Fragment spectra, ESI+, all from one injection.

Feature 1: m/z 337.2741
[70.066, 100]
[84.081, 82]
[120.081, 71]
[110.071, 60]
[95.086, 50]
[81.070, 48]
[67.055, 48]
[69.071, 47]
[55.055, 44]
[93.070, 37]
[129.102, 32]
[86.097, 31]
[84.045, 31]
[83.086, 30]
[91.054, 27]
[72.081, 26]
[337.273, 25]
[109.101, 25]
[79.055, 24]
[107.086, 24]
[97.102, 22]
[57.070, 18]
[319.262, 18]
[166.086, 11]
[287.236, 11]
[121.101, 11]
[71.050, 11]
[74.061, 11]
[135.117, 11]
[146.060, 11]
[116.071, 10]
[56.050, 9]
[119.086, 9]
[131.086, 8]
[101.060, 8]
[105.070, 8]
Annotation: Low-mass fragments fit 135.117 C10H15+, 131.086 C10H11+, 121.101 C9H13+, 120.081 C8H10N+, 119.086 C9H11+, 116.071 C5H10NO2+, 110.071 C5H8N3+, 109.101 C8H13+, 107.086 C8H11+, 105.070 C8H9+, 97.102 C7H13+, 95.086 C7H11+, 93.070 C7H9+, 91.054 C7H7+, 86.097 C5H12N+, 84.081 C5H10N+, 84.045 C4H6NO+, 83.086 C6H11+, 81.070 C6H9+, 79.055 C6H7+, 74.061 C3H8NO+, 72.081 C4H10N+, 71.050 C4H7O+, 70.066 C4H8N+, 69.071 C5H9+, 67.055 C5H7+, 57.070 C4H9+, 56.050 C3H6N+, 55.055 C4H7+. No confident formula. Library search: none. Eluted at 1.5 min.

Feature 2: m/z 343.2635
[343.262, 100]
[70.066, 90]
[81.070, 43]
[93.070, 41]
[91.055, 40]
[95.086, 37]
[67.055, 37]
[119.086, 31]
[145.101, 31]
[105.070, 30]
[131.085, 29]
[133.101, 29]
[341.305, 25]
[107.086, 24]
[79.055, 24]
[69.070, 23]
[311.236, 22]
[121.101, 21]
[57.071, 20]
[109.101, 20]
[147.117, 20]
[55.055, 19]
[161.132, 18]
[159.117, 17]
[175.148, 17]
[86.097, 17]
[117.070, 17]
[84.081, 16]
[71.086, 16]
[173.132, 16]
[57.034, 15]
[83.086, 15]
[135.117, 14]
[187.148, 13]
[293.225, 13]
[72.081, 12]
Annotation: Low-mass fragments fit 161.132 C12H17+, 159.117 C12H15+, 147.117 C11H15+, 145.101 C11H13+, 135.117 C10H15+, 133.101 C10H13+, 131.085 C10H11+, 121.101 C9H13+, 119.086 C9H11+, 117.070 C9H9+, 109.101 C8H13+, 107.086 C8H11+, 105.070 C8H9+, 95.086 C7H11+, 93.070 C7H9+, 91.055 C7H7+, 86.097 C5H12N+, 84.081 C5H10N+, 83.086 C6H11+, 81.070 C6H9+, 79.055 C6H7+, 72.081 C4H10N+, 71.086 C5H11+, 70.066 C4H8N+, 69.070 C5H9+, 67.055 C5H7+, 57.071 C4H9+, 57.034 C3H5O+, 55.055 C4H7+. No confident formula. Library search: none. Eluted at 1.5 min.

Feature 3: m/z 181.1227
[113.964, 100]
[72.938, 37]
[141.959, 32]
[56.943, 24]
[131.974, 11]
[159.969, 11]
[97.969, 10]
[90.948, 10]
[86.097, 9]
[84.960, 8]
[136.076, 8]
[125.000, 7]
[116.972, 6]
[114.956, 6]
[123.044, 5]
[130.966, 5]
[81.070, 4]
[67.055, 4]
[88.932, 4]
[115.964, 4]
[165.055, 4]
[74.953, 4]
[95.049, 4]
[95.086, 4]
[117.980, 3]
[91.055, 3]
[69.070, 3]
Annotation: Best ion formula, uncertain: C11H17O2+. The call may need more than this one scan. Some main peaks are unassigned, so the spectrum may be mixed. Eluted at 1.6 min.

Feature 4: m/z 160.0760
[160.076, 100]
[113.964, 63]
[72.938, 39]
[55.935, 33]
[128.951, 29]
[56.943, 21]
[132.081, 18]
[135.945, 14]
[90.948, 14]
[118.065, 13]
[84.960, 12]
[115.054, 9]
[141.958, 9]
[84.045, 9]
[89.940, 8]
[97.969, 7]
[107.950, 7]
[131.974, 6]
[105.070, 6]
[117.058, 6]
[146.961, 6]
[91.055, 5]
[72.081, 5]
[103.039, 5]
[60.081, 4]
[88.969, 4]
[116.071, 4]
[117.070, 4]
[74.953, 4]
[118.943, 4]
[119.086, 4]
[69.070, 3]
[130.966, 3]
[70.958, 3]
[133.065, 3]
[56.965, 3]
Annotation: Best ion formula, uncertain: C10H10NO+. Another ion of the same compound would help confirm this. Some main peaks are unassigned, so the spectrum may be mixed. Eluted at 1.6 min.

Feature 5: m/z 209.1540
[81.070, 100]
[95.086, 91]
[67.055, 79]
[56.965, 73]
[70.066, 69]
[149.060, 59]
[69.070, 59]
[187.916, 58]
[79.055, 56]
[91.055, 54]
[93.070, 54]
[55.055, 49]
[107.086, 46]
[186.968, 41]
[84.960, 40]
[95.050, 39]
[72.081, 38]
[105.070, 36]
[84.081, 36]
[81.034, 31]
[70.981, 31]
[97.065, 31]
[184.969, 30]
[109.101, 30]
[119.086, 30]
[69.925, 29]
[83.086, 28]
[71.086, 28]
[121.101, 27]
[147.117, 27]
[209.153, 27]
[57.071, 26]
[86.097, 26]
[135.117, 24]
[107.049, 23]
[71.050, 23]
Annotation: Low-mass fragments fit 147.117 C11H15+, 135.117 C10H15+, 121.101 C9H13+, 119.086 C9H11+, 109.101 C8H13+, 107.086 C8H11+, 105.070 C8H9+, 97.065 C6H9O+, 95.086 C7H11+, 95.050 C6H7O+, 93.070 C7H9+, 91.055 C7H7+, 86.097 C5H12N+, 83.086 C6H11+, 81.070 C6H9+, 81.034 C5H5O+, 79.055 C6H7+, 72.081 C4H10N+, 71.086 C5H11+, 71.050 C4H7O+, 69.070 C5H9+, 67.055 C5H7+, 57.071 C4H9+, 55.055 C4H7+. No confident formula. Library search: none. Eluted at 1.6 min.

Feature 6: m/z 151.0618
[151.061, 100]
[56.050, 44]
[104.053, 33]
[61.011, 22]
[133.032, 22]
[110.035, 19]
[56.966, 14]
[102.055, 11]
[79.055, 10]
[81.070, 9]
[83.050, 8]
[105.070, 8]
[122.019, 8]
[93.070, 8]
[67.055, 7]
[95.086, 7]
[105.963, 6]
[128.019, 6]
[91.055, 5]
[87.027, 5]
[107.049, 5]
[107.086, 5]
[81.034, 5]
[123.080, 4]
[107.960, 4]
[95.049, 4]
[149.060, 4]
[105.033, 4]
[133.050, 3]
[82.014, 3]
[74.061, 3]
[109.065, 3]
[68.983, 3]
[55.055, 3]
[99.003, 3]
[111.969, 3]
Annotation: Ion formula C6H7N4O+; adduct and structure open. Eluted at 1.6 min.

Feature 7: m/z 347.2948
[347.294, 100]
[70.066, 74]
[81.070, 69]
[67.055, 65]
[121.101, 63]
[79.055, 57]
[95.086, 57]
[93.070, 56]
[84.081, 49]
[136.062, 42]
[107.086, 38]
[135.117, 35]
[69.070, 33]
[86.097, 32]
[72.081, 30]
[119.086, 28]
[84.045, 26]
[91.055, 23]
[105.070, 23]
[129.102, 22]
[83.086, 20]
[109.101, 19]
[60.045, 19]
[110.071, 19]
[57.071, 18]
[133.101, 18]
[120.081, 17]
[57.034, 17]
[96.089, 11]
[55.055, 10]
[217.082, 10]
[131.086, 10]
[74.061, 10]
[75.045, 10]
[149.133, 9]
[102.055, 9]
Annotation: Low-mass fragments fit 149.133 C11H17+, 135.117 C10H15+, 133.101 C10H13+, 131.086 C10H11+, 121.101 C9H13+, 120.081 C8H10N+, 119.086 C9H11+, 110.071 C5H8N3+, 109.101 C8H13+, 107.086 C8H11+, 105.070 C8H9+, 102.055 C4H8NO2+, 95.086 C7H11+, 93.070 C7H9+, 91.055 C7H7+, 86.097 C5H12N+, 84.081 C5H10N+, 84.045 C4H6NO+, 83.086 C6H11+, 81.070 C6H9+, 79.055 C6H7+, 75.045 C3H7O2+, 74.061 C3H8NO+, 72.081 C4H10N+, 70.066 C4H8N+, 69.070 C5H9+, 67.055 C5H7+, 60.045 C2H6NO+, 57.071 C4H9+, 57.034 C3H5O+, 55.055 C4H7+. No confident formula. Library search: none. Eluted at 1.6 min.

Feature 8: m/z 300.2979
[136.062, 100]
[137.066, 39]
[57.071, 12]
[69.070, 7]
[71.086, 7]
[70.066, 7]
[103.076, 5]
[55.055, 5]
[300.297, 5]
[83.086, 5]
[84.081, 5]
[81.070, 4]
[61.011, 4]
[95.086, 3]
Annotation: Best ion formula, uncertain: C19H39O2+. What was isolated is the M+1 isotope of that ion. Eluted at 1.6 min.

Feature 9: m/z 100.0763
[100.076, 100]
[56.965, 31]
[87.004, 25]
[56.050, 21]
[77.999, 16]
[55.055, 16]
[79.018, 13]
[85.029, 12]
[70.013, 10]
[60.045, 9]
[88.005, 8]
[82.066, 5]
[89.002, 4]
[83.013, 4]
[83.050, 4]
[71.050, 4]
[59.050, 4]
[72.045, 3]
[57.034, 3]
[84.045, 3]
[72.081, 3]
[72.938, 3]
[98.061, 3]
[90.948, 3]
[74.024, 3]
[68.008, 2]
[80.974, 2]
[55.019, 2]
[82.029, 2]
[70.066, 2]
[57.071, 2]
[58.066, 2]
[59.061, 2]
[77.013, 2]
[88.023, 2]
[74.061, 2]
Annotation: Likely formula C5H9NO ([M+H]+, ion C5H10NO+). Eluted at 1.6 min.

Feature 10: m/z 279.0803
[148.076, 100] C9H10NO+
[132.011, 79] C4H6NO2S+
[86.006, 47] C3H4NS+
[190.032, 30] C10H8NOS+ (C3H7NO2 lost)
[149.023, 28] C8H5O3+
[81.070, 28] C6H9+
[95.086, 22] C7H11+
[67.055, 20] C5H7+
[134.060, 16] C8H8NO+
[120.081, 14] C8H10N+
[146.060, 13] C9H8NO+
[70.066, 13] C4H8N+
[109.101, 13]
[174.079, 11] C10H10N2O+•
[69.070, 11] C5H9+
[277.181, 10]
[146.027, 10] C5H8NO2S+
[100.022, 10] C4H6NS+
[192.048, 10] C10H10NOS+ (C3H5NO2 lost)
[93.070, 9] C7H9+
[84.081, 9] C5H10N+
[149.080, 9]
[57.071, 9] C4H9+
[91.055, 8] C7H7+
[160.076, 8] C10H10NO+
[279.082, 8] C13H15N2O3S+ precursor
[55.055, 8] C4H7+
[105.070, 7] C8H9+
[123.117, 7]
[86.097, 7]
[88.076, 6] C4H10NO+
[79.055, 6] C6H7+
[83.086, 6] C6H11+
[121.101, 6] C9H13+
[84.960, 6]
[72.081, 5] C4H10N+
Annotation: [M+H]+ of C13H14N2O3S, probably O=C(O)C1CSC(Cc2c[nH]c3ccc(O)cc23)N1. Class: Carboxylic acids and derivatives. Eluted at 1.6 min.
Chance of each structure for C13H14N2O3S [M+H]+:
0.70 O=C(O)C1CSC(Cc2c[nH]c3ccc(O)cc23)N1
0.30 other

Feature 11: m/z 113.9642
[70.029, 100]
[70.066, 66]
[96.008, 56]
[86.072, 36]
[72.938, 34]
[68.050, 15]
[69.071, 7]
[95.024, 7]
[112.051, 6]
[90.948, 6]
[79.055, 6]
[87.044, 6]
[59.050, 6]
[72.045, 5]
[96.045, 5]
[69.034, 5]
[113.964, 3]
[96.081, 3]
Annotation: No confident formula. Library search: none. Eluted at 1.6 min.

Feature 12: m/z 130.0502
[84.045, 100] C4H6NO+ (CH2O2 lost)
[86.097, 70]
[90.055, 18]
[84.081, 13]
[130.050, 12] C5H8NO3+ precursor
[82.066, 11]
[85.048, 5]
[69.070, 5]
[128.071, 5]
[56.050, 4]
[57.045, 3]
Annotation: Likely Pyroglutamic acid, O=C1CCC(C(=O)O)N1 or a close isomer (C5H7NO3, [M+H]+). Class: Carboxylic acids and derivatives. Eluted at 1.6 min.
Chance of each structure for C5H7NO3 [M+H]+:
0.39 Pyroglutamic acid, O=C1CCC(C(=O)O)N1
0.03 4-hydroxy-2,3-dihydro-1H-pyrrole-2-carboxylic acid, O=C(O)C1CC(O)=CN1
0.58 other

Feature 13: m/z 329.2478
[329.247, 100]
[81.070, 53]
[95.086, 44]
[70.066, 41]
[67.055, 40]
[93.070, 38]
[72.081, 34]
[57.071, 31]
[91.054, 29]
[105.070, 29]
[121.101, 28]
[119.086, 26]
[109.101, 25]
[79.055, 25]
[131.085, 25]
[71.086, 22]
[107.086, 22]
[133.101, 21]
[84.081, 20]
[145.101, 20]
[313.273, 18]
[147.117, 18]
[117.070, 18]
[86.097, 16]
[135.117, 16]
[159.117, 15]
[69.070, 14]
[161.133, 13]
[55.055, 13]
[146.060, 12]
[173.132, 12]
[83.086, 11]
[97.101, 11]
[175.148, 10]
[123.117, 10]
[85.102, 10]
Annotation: Low-mass fragments fit 173.132 C13H17+, 161.133 C12H17+, 159.117 C12H15+, 147.117 C11H15+, 145.101 C11H13+, 135.117 C10H15+, 133.101 C10H13+, 131.085 C10H11+, 123.117 C9H15+, 121.101 C9H13+, 119.086 C9H11+, 117.070 C9H9+, 109.101 C8H13+, 107.086 C8H11+, 105.070 C8H9+, 97.101 C7H13+, 95.086 C7H11+, 93.070 C7H9+, 91.054 C7H7+, 86.097 C5H12N+, 85.102 C6H13+, 84.081 C5H10N+, 83.086 C6H11+, 81.070 C6H9+, 79.055 C6H7+, 72.081 C4H10N+, 71.086 C5H11+, 70.066 C4H8N+, 69.070 C5H9+, 67.055 C5H7+, 57.071 C4H9+, 55.055 C4H7+. No confident formula. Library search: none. Eluted at 1.7 min.

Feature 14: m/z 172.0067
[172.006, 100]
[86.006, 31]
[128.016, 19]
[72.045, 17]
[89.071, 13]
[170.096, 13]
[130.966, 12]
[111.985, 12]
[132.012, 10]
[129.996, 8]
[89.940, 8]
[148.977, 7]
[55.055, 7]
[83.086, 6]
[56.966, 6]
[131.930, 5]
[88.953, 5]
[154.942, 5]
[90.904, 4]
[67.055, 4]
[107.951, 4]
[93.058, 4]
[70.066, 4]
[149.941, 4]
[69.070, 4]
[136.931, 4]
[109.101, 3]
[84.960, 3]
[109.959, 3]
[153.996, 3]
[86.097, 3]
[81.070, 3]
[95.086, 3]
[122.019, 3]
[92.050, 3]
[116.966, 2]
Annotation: Best ion formula, uncertain: C6H6NO3S+. The call may need more than this one scan. Eluted at 1.7 min.

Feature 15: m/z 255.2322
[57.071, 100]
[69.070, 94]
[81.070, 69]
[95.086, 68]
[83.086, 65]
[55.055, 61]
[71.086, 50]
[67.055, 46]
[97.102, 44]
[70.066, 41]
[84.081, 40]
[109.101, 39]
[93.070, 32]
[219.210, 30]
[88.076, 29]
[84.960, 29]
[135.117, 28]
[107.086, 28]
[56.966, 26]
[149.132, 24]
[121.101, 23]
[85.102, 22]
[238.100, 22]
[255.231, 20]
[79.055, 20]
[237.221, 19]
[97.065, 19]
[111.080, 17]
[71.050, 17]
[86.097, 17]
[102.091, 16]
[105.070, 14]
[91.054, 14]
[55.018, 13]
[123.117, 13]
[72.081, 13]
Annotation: Losses from the precursor: H2O to 237.221. Low-mass fragments fit 123.117 C9H15+, 109.101 C8H13+, 97.102 C7H13+, 95.086 C7H11+, 85.102 C6H13+, 83.086 C6H11+, 81.070 C6H9+, 71.086 C5H11+, 71.050 C4H7O+, 69.070 C5H9+, 67.055 C5H7+, 57.071 C4H9+, 55.055 C4H7+, 55.018 C3H3O+. No confident formula. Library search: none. Eluted at 1.7 min.

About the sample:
Source: Mus musculus
Acquired on: Q Exactive Plus
Study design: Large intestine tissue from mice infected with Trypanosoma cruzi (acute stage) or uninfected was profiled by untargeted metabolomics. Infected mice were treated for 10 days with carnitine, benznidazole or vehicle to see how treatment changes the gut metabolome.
Treatment: none (uninfected)
Time: 10 days of treatment
Material: large intestine tissue
Health: uninfected
Intestine segment position: C
Data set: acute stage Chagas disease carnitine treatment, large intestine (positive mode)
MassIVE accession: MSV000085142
